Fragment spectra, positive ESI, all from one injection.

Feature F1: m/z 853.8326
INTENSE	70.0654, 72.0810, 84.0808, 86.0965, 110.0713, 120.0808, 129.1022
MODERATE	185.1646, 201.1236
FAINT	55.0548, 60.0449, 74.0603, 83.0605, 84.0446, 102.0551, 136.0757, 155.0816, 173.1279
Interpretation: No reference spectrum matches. No formula scored well. Fragments with one fitting formula: 155.0816 C7H11N2O2+, 136.0757 C8H10NO+, 129.1022 C6H13N2O+, 120.0808 C8H10N+, 110.0713 C5H8N3+, 102.0551 C4H8NO2+, 86.0965 C5H12N+, 84.0808 C5H10N+, 84.0446 C4H6NO+, 83.0605 C4H7N2+, 74.0603 C3H8NO+, 72.0810 C4H10N+, 70.0654 C4H8N+, 60.0449 C2H6NO+, 55.0548 C4H7+. RT 4.6 min.

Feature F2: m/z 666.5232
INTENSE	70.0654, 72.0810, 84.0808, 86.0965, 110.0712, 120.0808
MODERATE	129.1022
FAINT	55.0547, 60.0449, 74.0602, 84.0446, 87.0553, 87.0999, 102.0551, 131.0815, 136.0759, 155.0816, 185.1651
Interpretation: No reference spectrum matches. No formula scored well. Fragments with one fitting formula: 155.0816 C7H11N2O2+, 136.0759 C8H10NO+, 131.0815 C5H11N2O2+, 129.1022 C6H13N2O+, 120.0808 C8H10N+, 110.0712 C5H8N3+, 102.0551 C4H8NO2+, 87.0553 C3H7N2O+, 86.0965 C5H12N+, 84.0808 C5H10N+, 84.0446 C4H6NO+, 74.0602 C3H8NO+, 72.0810 C4H10N+, 70.0654 C4H8N+, 60.0449 C2H6NO+, 55.0547 C4H7+. RT 4.5 min.

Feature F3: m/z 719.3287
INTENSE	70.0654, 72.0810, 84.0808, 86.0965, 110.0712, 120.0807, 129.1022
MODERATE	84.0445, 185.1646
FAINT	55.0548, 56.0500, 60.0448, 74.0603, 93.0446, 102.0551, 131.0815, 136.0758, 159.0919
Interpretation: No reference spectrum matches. Tentative formulas, best first: C39H51N4O5S2+ (score 0.35, explains 100%). Fragments with one fitting formula: 159.0919 C10H11N2+, 136.0758 C8H10NO+, 131.0815 C5H11N2O2+, 129.1022 C6H13N2O+, 120.0807 C8H10N+, 110.0712 C5H8N3+, 102.0551 C4H8NO2+, 93.0446 C5H5N2+, 86.0965 C5H12N+, 84.0808 C5H10N+, 84.0445 C4H6NO+, 74.0603 C3H8NO+, 72.0810 C4H10N+, 70.0654 C4H8N+, 60.0448 C2H6NO+, 56.0500 C3H6N+, 55.0548 C4H7+. RT 4.6 min.

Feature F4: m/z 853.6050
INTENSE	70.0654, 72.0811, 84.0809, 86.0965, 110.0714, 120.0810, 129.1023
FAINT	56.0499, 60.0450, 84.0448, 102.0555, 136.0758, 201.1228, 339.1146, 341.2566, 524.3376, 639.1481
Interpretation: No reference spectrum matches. No formula scored well. Fragments with one fitting formula: 136.0758 C8H10NO+, 129.1023 C6H13N2O+, 120.0810 C8H10N+, 110.0714 C5H8N3+, 102.0555 C4H8NO2+, 86.0965 C5H12N+, 84.0809 C5H10N+, 84.0448 C4H6NO+, 72.0811 C4H10N+, 70.0654 C4H8N+, 60.0450 C2H6NO+, 56.0499 C3H6N+. RT 4.9 min.

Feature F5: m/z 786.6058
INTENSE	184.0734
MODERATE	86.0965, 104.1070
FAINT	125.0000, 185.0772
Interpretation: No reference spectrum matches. No formula scored well. Fragments with one fitting formula: 104.1070 C5H14NO+, 86.0965 C5H12N+. RT 6.4 min.

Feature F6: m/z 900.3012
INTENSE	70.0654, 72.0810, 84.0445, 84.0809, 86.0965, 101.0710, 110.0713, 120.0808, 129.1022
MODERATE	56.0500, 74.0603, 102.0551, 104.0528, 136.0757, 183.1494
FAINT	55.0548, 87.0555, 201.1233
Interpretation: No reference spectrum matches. No formula scored well. Fragments with one fitting formula: 136.0757 C8H10NO+, 129.1022 C6H13N2O+, 120.0808 C8H10N+, 110.0713 C5H8N3+, 102.0551 C4H8NO2+, 101.0710 C4H9N2O+, 87.0555 C3H7N2O+, 86.0965 C5H12N+, 84.0809 C5H10N+, 84.0445 C4H6NO+, 74.0603 C3H8NO+, 72.0810 C4H10N+, 70.0654 C4H8N+, 56.0500 C3H6N+, 55.0548 C4H7+. RT 5.3 min.

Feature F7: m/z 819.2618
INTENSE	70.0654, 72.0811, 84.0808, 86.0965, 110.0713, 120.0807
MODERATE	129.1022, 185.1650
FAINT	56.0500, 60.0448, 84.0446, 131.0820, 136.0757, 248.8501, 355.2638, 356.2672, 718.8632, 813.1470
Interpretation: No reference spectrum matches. No formula scored well. Fragments with one fitting formula: 136.0757 C8H10NO+, 129.1022 C6H13N2O+, 120.0807 C8H10N+, 110.0713 C5H8N3+, 86.0965 C5H12N+, 84.0808 C5H10N+, 84.0446 C4H6NO+, 72.0811 C4H10N+, 70.0654 C4H8N+, 60.0448 C2H6NO+, 56.0500 C3H6N+. RT 4.7 min.

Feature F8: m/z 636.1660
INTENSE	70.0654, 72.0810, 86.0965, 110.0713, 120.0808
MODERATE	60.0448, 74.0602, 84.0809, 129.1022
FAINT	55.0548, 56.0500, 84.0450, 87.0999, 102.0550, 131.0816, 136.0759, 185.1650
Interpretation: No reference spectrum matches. Tentative formulas, best first: C27H30N3O15+ (score 0.35, explains 97%). Fragments with one fitting formula: 136.0759 C8H10NO+, 131.0816 C5H11N2O2+, 129.1022 C6H13N2O+, 120.0808 C8H10N+, 110.0713 C5H8N3+, 102.0550 C4H8NO2+, 86.0965 C5H12N+, 84.0809 C5H10N+, 84.0450 C4H6NO+, 74.0602 C3H8NO+, 72.0810 C4H10N+, 70.0654 C4H8N+, 60.0448 C2H6NO+, 56.0500 C3H6N+, 55.0548 C4H7+. RT 4.5 min.

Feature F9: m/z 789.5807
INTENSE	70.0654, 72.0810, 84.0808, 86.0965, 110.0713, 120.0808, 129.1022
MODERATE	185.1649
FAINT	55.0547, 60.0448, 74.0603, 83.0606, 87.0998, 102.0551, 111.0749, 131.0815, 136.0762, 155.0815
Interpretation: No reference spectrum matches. No formula scored well. Fragments with one fitting formula: 155.0815 C7H11N2O2+, 136.0762 C8H10NO+, 129.1022 C6H13N2O+, 120.0808 C8H10N+, 110.0713 C5H8N3+, 102.0551 C4H8NO2+, 86.0965 C5H12N+, 84.0808 C5H10N+, 74.0603 C3H8NO+, 72.0810 C4H10N+, 70.0654 C4H8N+, 60.0448 C2H6NO+, 55.0547 C4H7+. RT 4.5 min.

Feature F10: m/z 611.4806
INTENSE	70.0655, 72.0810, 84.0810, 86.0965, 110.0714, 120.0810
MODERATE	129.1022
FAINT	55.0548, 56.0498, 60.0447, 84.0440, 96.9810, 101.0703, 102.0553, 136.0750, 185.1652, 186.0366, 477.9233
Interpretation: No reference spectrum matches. No formula scored well. Fragments with one fitting formula: 129.1022 C6H13N2O+, 120.0810 C8H10N+, 110.0714 C5H8N3+, 102.0553 C4H8NO2+, 101.0703 C4H9N2O+, 86.0965 C5H12N+, 84.0810 C5H10N+, 84.0440 C4H6NO+, 72.0810 C4H10N+, 70.0655 C4H8N+, 60.0447 C2H6NO+, 56.0498 C3H6N+, 55.0548 C4H7+. RT 4.6 min.

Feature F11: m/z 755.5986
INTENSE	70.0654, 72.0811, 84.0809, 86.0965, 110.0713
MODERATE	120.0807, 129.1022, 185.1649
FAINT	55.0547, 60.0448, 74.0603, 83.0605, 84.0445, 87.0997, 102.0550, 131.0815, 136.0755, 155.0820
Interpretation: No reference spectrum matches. No formula scored well. Fragments with one fitting formula: 136.0755 C8H10NO+, 129.1022 C6H13N2O+, 120.0807 C8H10N+, 110.0713 C5H8N3+, 86.0965 C5H12N+, 84.0809 C5H10N+, 84.0445 C4H6NO+, 74.0603 C3H8NO+, 72.0811 C4H10N+, 70.0654 C4H8N+, 60.0448 C2H6NO+, 55.0547 C4H7+. RT 4.5 min.

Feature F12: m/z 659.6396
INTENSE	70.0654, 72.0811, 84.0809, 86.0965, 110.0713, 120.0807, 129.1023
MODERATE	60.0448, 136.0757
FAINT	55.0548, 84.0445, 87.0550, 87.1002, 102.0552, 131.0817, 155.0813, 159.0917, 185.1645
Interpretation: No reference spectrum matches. No formula scored well. Fragments with one fitting formula: 136.0757 C8H10NO+, 131.0817 C5H11N2O2+, 129.1023 C6H13N2O+, 120.0807 C8H10N+, 110.0713 C5H8N3+, 102.0552 C4H8NO2+, 86.0965 C5H12N+, 84.0809 C5H10N+, 84.0445 C4H6NO+, 72.0811 C4H10N+, 70.0654 C4H8N+, 60.0448 C2H6NO+, 55.0548 C4H7+. RT 4.6 min.

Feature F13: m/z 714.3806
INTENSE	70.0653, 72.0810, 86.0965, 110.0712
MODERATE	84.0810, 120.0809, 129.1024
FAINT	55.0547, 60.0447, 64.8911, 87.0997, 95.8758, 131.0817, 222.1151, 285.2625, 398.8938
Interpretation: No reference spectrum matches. No formula scored well. Fragments with one fitting formula: 131.0817 C5H11N2O2+, 129.1024 C6H13N2O+, 120.0809 C8H10N+, 110.0712 C5H8N3+, 86.0965 C5H12N+, 84.0810 C5H10N+, 72.0810 C4H10N+, 70.0653 C4H8N+, 60.0447 C2H6NO+. RT 4.8 min.

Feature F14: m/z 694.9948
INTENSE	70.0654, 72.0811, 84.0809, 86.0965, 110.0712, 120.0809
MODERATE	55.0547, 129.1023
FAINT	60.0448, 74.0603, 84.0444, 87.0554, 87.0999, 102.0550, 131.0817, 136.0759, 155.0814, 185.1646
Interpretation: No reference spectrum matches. No formula scored well. Fragments with one fitting formula: 155.0814 C7H11N2O2+, 136.0759 C8H10NO+, 131.0817 C5H11N2O2+, 129.1023 C6H13N2O+, 120.0809 C8H10N+, 110.0712 C5H8N3+, 102.0550 C4H8NO2+, 86.0965 C5H12N+, 84.0809 C5H10N+, 84.0444 C4H6NO+, 74.0603 C3H8NO+, 72.0811 C4H10N+, 70.0654 C4H8N+, 60.0448 C2H6NO+, 55.0547 C4H7+. RT 4.5 min.

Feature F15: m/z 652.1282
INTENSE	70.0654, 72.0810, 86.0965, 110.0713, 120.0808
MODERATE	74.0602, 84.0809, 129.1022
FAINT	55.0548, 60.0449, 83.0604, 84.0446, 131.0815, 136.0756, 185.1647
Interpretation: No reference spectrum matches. Tentative formulas, best first: C19H30N3O22+ (score 0.11, explains 96%). Fragments with one fitting formula: 136.0756 C8H10NO+, 131.0815 C5H11N2O2+, 129.1022 C6H13N2O+, 120.0808 C8H10N+, 110.0713 C5H8N3+, 86.0965 C5H12N+, 84.0809 C5H10N+, 84.0446 C4H6NO+, 83.0604 C4H7N2+, 74.0602 C3H8NO+, 72.0810 C4H10N+, 70.0654 C4H8N+, 60.0449 C2H6NO+, 55.0548 C4H7+. RT 4.5 min.
